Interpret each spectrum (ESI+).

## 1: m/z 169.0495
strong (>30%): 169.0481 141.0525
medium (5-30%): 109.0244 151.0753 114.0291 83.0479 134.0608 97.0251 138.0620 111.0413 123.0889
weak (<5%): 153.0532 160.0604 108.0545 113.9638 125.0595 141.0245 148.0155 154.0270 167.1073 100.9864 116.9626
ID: Ion formula probably C8H9O4+. RT 78 s.

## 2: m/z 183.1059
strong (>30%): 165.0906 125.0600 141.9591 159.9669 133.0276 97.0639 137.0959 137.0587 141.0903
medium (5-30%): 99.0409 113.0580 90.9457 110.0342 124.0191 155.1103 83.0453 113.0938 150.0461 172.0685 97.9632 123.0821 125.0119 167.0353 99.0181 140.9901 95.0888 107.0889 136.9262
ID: Losses from the precursor: CO to 155.1103. RT 78 s.

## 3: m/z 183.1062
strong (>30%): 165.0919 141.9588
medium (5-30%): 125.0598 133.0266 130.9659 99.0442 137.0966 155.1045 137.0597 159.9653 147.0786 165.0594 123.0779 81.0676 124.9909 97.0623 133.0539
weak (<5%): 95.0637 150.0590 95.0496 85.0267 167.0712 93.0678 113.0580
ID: Unassigned. RT 79 s.

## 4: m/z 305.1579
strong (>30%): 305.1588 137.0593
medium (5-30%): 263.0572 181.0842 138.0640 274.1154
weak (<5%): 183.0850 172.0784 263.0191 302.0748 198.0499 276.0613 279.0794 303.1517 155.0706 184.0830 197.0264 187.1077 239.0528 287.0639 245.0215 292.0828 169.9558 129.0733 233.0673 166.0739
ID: Losses from the precursor: CH5N to 274.1154. Small ions: 155.0706 C8H11O3+. RT 80 s.

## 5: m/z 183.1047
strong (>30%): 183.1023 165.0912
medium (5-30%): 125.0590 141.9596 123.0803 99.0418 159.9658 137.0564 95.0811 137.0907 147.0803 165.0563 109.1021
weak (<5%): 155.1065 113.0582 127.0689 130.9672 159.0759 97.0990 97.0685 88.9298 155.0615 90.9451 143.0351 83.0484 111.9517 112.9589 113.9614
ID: Unknown. RT 80 s.

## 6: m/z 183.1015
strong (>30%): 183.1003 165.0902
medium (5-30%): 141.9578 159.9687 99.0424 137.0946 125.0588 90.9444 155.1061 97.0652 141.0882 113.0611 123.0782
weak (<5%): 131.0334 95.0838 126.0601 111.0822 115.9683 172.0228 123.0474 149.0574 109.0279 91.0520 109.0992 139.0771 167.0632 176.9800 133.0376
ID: The ion is C10H15O3+. RT 83 s.

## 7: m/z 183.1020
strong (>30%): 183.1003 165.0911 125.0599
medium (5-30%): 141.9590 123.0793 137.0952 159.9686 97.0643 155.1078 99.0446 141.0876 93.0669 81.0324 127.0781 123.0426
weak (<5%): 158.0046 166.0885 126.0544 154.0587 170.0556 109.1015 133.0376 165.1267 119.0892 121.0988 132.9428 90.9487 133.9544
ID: The ion is C10H15O3+. This scan alone may not settle the call. Estimated probability 0.97. RT 84 s.
Peak formulas, by exact mass: 81.0324 = C5H5O+ | 97.0643 = C6H9O+ | 99.0446 = C5H7O2+ | 109.1015 = C8H13+ | 123.0793 = C8H11O+ | 125.0599 = C7H9O2+ | 137.0952 = C9H13O+ | 165.0911 = C10H13O2+ | 183.1003 = C10H15O3+ precursor
Possible structures for C10H14O3 [M+H]+ (probability): 2-(2-oxopropyl)-3-propan-2-yl-2H-furan-5-one, CC(=O)CC1OC(=O)C=C1C(C)C, p=0.12 | Salinilactone A, CCCCC(=O)C12CC1COC2=O, p=0.05 | 3-acetyl-5-ethyl-4,5-dimethylfuran-2-one, CCC1(C)OC(=O)C(C(C)=O)=C1C, p=0.04 | not listed, p=0.79

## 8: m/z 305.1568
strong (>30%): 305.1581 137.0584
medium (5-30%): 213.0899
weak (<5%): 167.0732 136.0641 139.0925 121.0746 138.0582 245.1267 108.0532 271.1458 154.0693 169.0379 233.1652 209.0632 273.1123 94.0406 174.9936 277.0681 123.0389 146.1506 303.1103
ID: Ion formula probably C12H26NaO7+. Another ion of the same compound would help confirm this. RT 89 s.

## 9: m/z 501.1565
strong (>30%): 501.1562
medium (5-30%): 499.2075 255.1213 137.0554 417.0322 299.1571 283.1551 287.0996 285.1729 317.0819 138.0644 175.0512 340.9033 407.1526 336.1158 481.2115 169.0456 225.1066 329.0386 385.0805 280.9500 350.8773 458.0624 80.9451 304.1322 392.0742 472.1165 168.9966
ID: Ion formula probably C20H30NaO13+. This scan alone may not settle the call. RT 91 s.

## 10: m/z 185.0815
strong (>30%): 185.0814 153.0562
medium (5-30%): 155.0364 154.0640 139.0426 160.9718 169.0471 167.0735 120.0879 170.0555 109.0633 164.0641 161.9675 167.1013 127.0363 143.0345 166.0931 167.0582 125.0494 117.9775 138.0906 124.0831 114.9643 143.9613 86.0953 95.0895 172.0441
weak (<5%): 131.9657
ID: Losses from the precursor: CH4O to 153.0562, C3H6 to 143.0345. RT 92 s.

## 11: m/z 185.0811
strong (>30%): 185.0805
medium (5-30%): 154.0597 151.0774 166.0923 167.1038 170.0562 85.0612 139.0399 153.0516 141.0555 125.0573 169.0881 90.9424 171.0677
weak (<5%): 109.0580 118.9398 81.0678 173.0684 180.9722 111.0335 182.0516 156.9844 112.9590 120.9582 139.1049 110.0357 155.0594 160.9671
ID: Ion formula probably C9H13O4+. RT 93 s.

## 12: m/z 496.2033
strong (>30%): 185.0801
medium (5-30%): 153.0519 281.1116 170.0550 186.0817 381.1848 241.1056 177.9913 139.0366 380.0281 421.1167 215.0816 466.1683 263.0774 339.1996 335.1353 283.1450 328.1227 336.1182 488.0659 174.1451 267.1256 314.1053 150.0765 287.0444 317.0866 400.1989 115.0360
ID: Ion formula probably C20H34NO13+. Estimated probability 0.61. RT 95 s.
Peak formulas, by exact mass: 150.0765 = C5H12NO4+ | 185.0801 = C9H13O4+ | 241.1056 = C12H17O5+ | 317.0866 = C13H17O9+ | 328.1227 = C11H22NO10+ | 339.1996 = C15H31O8+

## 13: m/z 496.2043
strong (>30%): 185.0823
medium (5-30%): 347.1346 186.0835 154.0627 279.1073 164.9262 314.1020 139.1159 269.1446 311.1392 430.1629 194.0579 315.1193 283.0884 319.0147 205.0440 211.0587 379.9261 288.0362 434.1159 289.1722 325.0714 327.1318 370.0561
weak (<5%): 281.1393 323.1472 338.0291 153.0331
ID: The ion is C20H34NO13+. This scan alone may not settle the call. Estimated probability 0.94. RT 96 s.
Peak formulas, by exact mass: 185.0823 = C12H11NO+• | 279.1073 = C11H19O8+ | 323.1472 = C17H23O6+ | 347.1346 = C15H23O9+

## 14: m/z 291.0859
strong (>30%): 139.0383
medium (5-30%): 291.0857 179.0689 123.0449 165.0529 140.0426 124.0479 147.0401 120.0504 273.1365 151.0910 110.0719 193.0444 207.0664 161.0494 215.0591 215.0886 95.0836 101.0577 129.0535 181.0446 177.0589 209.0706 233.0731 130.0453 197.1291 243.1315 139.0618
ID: The ion is C15H15O6+. RT 97 s.

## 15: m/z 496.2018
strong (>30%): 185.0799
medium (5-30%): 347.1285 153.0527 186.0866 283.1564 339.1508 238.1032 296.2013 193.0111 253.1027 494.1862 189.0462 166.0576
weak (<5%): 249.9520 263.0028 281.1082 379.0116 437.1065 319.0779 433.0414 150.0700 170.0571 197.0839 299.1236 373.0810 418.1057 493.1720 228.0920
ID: Tentatively Kelampayoside A, COc1cc(OC2OC(COC3OCC(O)(CO)C3O)C(O)C(O)C2O)cc(OC)c1OC or a related isomer (C20H30O13, [M+NH4]+). Estimated probability 0.58. RT 97 s.
Peak formulas, by exact mass: 185.0799 = C9H13O4+ | 263.0028 = C8H7O10+

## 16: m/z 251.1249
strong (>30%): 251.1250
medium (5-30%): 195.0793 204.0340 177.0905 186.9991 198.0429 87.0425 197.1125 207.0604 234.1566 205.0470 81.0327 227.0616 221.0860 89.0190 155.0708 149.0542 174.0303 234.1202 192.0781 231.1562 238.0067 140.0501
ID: Ion formula probably C12H20NaO4+. This scan alone may not settle the call. RT 100 s.

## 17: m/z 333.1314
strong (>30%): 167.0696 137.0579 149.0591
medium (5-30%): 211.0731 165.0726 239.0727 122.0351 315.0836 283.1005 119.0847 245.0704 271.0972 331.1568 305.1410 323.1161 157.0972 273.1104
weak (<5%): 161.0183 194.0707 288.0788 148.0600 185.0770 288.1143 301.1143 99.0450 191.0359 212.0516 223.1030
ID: Ion formula probably C16H22NaO6+. Estimated probability 0.59. RT 101 s.
Peak formulas, by exact mass: 119.0847 = C9H11+ | 137.0579 = C6H10NaO2+ | 149.0591 = C9H9O2+ | 167.0696 = C9H11O3+ | 211.0731 = C12H12NaO2+ | 273.1104 = C14H18NaO4+

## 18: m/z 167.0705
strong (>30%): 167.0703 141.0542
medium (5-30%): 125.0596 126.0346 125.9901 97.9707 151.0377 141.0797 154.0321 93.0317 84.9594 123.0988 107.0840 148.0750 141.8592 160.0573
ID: Ion C9H11O3+, likely [M+H]+ of C9H10O3; structure open. Estimated probability 0.76. RT 101 s.
Peak formulas, by exact mass: 125.0596 = C7H9O2+ | 141.0542 = C7H9O3+ | 167.0703 = C9H11O3+ precursor
Possible structures for C9H10O3 [M+H]+ (probability): COc1ccc(C(C)=O)cc1O, p=0.05 | 2-Methoxyphenyl acetate, COc1ccccc1OC(C)=O, p=0.05 | 7-methyl-3,4,4a,5-tetrahydrocyclopenta[c]pyran-1,6-dione, CC1=C2C(=O)OCCC2CC1=O, p=0.05 | not listed, p=0.85

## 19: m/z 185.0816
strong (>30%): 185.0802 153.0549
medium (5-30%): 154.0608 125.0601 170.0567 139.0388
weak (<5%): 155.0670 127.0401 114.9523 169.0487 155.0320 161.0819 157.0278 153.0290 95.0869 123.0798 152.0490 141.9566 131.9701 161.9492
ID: Likely 3,4,5-Trimethoxyphenol, COc1cc(O)cc(OC)c1OC or a close isomer (C9H12O4, [M+H]+). Class: Phenols. This scan alone may not settle the call. Estimated probability 0.71. RT 103 s.
Peak formulas, by exact mass: 123.0798 = C8H11O+ | 125.0601 = C7H9O2+ | 139.0388 = C7H7O3+ | 153.0549 = C8H9O3+ | 169.0487 = C8H9O4+ | 170.0567 = C8H10O4+• | 185.0802 = C9H13O4+ precursor
Possible structures for C9H12O4 [M+H]+ (probability): 3,4,5-Trimethoxyphenol, COc1cc(O)cc(OC)c1OC, p=0.28 | 2,4,5-trimethoxyphenol, COc1cc(OC)c(OC)cc1O, p=0.12 | 2,3,5-trimethoxyphenol, COc1cc(O)c(OC)c(OC)c1, p=0.03 | 2,4,6-Trimethoxyphenol, COc1cc(OC)c(O)c(OC)c1, p=0.03 | not listed, p=0.54
